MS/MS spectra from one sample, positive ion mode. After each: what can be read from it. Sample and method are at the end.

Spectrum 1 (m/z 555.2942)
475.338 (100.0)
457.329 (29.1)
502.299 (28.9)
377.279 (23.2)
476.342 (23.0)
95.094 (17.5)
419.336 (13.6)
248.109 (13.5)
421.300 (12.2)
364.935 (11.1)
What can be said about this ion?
Tentative composition C27H48NaO8S+. Retention 315 s.
Peak formulas, by exact mass: 502.299: C26H46O7S+•; 475.338: C27H48NaO5+ (SO3 lost); 457.329: C27H46NaO4+ (H2O4S lost); 421.300: C22H45O5S+; 419.336: C23H47O6+

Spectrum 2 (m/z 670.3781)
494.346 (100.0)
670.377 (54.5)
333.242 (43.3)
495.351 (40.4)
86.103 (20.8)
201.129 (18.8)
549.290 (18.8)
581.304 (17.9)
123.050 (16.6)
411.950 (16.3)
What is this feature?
Losses from the precursor: C6H8O6 to 494.346. Retention 321 s.

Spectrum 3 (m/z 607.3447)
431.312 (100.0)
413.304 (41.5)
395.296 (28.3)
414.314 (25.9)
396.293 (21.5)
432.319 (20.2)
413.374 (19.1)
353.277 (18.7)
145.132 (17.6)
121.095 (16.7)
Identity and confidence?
Losses from the precursor: C6H8O6 to 431.312. Retention 356 s.

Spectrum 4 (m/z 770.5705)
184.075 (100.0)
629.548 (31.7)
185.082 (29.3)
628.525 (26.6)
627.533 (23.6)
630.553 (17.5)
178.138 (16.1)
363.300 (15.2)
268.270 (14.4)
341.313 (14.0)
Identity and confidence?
Tentative composition C43H81NO8P+. Retention 568 s.
Peak formulas, by exact mass: 629.548: C41H73O4+; 627.533: C41H71O4+; 185.082: C9H13O4+; 184.075: C12H10NO+

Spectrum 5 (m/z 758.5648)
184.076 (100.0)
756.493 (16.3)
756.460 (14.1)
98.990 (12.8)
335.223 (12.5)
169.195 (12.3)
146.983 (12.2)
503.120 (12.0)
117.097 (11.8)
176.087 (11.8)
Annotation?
Ion C42H81NO8P+, likely [M+H]+ of C42H80NO8P; structure open. This scan alone may not settle the call. Retention 681 s.
Peak formulas, by exact mass: 335.223: C20H31O4+; 184.076: C12H10NO+; 169.195: C12H25+; 146.983: C4H4O4P+

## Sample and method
Sample origin: Mus musculus
MS platform: maXis
Health: healthy
Method: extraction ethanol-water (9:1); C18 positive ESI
Genotype: germ free
Extract: ethanol-water (9:1)
Sex: female
Dataset: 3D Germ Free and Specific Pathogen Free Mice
